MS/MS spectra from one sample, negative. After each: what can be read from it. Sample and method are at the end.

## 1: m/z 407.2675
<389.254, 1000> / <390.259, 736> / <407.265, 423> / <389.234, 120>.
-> Best ion formula, uncertain: C21H35N4O4-. tR 592 s.

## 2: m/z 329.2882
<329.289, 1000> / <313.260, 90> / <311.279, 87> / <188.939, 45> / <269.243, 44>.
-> Best ion formula, uncertain: C20H41OS-. A better scan would help confirm this. tR 593 s.

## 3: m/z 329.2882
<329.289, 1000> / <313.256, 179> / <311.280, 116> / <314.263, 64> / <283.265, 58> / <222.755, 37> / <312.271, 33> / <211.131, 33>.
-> Best ion formula, uncertain: C20H41OS-. A better scan would help confirm this. tR 594 s.

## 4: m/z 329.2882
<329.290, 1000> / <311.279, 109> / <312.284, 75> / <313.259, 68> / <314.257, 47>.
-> Best ion formula, uncertain: C20H41OS-. A better scan would help confirm this. tR 596 s.

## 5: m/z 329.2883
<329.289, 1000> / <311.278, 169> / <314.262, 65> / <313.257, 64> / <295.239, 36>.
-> Best ion formula, uncertain: C20H41OS-. A better scan would help confirm this. tR 597 s.
Peak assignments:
311.278 = C20H39S-
313.257 = C19H37OS-
329.289 = precursor

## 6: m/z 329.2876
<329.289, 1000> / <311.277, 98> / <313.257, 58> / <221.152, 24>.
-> Best ion formula, uncertain: C20H41OS-. A better scan would help confirm this. tR 598 s.
Peak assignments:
311.277 = C20H39S-
313.257 = C19H37OS-
329.289 = precursor

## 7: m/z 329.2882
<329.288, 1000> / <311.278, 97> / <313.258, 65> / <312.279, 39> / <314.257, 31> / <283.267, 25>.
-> Best ion formula, uncertain: C20H41OS-. A better scan would help confirm this. tR 601 s.
Peak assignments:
311.278 = C20H39S-
313.258 = C19H37OS-
329.288 = precursor

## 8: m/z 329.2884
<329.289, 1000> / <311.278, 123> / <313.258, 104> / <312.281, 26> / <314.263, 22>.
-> Best ion formula, uncertain: C20H41OS-. A better scan would help confirm this. tR 603 s.
Peak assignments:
311.278 = C20H39S-
313.258 = C19H37OS-
329.289 = precursor

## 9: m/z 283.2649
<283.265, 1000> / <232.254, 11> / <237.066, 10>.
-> Ion formula C18H35O2-; adduct and structure open. A better scan would help confirm this. tR 634 s.

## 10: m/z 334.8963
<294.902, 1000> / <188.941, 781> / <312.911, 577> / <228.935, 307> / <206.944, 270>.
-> Reads as inorganic or metal-containing ion. tR 651 s.

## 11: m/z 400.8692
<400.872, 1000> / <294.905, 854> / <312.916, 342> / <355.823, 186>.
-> Reads as inorganic or metal-containing ion. A better scan would help confirm this. tR 652 s.

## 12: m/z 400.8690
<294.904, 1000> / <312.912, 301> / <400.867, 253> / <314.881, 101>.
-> Reads as inorganic or metal-containing ion. A better scan would help confirm this. tR 654 s.

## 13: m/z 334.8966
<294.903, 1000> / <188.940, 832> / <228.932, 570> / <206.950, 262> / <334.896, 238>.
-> Reads as inorganic or metal-containing ion. tR 654 s.

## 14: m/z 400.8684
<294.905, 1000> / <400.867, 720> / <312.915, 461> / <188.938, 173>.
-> Reads as inorganic or metal-containing ion. tR 655 s.

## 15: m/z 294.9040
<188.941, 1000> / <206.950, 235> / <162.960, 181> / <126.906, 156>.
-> Reads as inorganic or metal-containing ion. tR 655 s.

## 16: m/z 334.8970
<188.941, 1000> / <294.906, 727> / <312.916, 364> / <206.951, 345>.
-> Reads as inorganic or metal-containing ion. tR 655 s.

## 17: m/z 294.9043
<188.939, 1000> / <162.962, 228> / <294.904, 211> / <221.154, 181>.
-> Reads as inorganic or metal-containing ion. tR 657 s.

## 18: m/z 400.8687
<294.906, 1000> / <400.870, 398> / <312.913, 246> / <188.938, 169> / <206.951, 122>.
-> Reads as inorganic or metal-containing ion. tR 657 s.

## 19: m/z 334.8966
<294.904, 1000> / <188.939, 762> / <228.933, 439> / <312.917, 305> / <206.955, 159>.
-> Reads as inorganic or metal-containing ion. tR 657 s.

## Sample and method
Mass spectrometer: Bruker timsTOF
Study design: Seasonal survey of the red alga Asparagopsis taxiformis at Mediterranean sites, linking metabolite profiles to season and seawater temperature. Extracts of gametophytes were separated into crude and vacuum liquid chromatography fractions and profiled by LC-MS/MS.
Sample metadata: run type: blank; month: no; sample source: Wash; chromatography: Reversed phase; Phenomenex Kinetex C18 (50 x 2.1mm,1.7um); fractiontype: no
Data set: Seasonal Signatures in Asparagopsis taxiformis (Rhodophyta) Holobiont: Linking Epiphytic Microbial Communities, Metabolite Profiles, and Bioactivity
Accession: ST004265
